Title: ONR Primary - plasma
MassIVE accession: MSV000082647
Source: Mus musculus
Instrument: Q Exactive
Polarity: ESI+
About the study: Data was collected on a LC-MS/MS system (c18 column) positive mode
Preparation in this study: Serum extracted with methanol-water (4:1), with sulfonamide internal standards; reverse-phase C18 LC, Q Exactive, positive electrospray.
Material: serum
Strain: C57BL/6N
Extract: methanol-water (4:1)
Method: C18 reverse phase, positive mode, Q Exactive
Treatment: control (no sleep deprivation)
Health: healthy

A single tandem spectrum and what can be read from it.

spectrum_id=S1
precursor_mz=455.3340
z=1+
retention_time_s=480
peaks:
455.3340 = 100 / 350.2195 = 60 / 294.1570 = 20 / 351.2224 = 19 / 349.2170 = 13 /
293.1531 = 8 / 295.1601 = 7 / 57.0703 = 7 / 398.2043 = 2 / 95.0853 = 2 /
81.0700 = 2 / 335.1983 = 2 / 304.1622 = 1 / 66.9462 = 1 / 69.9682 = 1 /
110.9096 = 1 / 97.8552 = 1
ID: Best ion formula, uncertain: C24H48NaO6+. Another ion of the same compound would help confirm this.
